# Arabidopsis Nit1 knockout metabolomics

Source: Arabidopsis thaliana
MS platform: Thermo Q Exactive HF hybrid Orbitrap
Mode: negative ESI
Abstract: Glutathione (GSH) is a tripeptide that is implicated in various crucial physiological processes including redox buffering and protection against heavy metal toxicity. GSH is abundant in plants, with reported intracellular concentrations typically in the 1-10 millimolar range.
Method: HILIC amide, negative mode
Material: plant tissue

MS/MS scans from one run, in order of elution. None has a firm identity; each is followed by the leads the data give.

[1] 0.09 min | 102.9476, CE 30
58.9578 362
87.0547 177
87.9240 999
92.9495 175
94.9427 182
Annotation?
Likely inorganic or metal-containing ion. Estimated probability 0.65.

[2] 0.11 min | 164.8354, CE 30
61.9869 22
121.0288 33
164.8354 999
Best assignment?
Likely inorganic or metal-containing ion. This scan alone may not settle the call. Estimated probability 0.78.

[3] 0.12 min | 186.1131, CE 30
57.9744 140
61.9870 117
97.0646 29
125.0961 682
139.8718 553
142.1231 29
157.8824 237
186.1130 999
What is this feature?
Composition C9H16NO3-; not identified further.

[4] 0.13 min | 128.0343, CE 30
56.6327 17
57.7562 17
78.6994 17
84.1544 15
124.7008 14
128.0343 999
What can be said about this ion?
Tentative composition C5H6NO3-. This scan alone may not settle the call.

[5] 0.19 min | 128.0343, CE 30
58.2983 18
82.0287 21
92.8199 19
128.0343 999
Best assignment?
Precursor loses CH2O2 to 82.0287. Tentative composition C5H6NO3-. This scan alone may not settle the call.

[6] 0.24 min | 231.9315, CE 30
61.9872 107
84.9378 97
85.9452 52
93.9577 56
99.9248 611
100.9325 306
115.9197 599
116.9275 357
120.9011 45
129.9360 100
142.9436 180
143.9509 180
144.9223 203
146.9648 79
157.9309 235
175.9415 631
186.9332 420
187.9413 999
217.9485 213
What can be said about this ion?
Likely inorganic or metal-containing ion. Estimated probability 0.80.

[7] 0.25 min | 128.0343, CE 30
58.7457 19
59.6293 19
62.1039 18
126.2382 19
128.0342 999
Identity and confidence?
Tentative composition C5H6NO3-. This scan alone may not settle the call.

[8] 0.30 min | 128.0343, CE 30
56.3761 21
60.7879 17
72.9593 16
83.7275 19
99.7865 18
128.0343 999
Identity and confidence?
Composition C5H6NO3-; not identified further. This scan alone may not settle the call.

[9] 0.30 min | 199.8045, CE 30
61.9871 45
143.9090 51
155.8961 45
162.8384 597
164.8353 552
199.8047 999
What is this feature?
Likely inorganic or metal-containing ion. This scan alone may not settle the call. Estimated probability 0.78.

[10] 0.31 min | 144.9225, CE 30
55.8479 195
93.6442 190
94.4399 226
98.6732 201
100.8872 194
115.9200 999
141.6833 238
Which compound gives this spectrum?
Likely inorganic or metal-containing ion. This scan alone may not settle the call. Estimated probability 0.78.

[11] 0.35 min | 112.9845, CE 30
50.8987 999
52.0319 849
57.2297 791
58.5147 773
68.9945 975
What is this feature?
Precursor loses CO2 to 68.9945. Composition C2F3O2-; not identified further. This scan alone may not settle the call. Much of the strong signal is not assigned to this ion.

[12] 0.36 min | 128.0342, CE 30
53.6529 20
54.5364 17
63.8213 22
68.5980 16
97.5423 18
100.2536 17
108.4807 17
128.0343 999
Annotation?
Tentative composition C5H6NO3-. This scan alone may not settle the call.

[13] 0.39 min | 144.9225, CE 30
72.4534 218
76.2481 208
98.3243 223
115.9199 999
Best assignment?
Likely inorganic or metal-containing ion. This scan alone may not settle the call. Estimated probability 0.77.

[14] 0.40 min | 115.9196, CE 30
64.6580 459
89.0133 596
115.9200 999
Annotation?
Likely inorganic or metal-containing ion. This scan alone may not settle the call. Estimated probability 0.78.

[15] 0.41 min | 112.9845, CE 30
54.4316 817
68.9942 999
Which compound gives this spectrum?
Precursor loses CO2 to 68.9942. Ion C2F3O2-, likely [M-H]- of C2HF3O2; structure open. This scan alone may not settle the call. Estimated probability 0.91.
Ranked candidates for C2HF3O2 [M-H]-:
  Trifluoroacetic acid, O=C(O)C(F)(F)F (27%)
  2,2-difluoro-2-hydroxyacetyl fluoride, O=C(F)C(O)(F)F (5%)
  not listed (68%)

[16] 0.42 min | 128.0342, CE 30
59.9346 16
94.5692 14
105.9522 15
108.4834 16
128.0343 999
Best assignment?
Tentative composition C5H6NO3-. This scan alone may not settle the call.

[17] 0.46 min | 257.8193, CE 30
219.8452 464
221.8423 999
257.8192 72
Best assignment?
Likely inorganic or metal-containing ion. This scan alone may not settle the call. Estimated probability 0.78.

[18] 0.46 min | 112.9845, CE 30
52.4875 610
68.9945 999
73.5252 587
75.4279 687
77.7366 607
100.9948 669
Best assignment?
Precursor loses CO2 to 68.9945. Composition C2F3O2-; not identified further. This scan alone may not settle the call. Much of the strong signal is not assigned to this ion.

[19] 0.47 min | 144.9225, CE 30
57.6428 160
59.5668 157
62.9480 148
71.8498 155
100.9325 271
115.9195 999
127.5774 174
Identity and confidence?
Likely inorganic or metal-containing ion. This scan alone may not settle the call. Estimated probability 0.78.
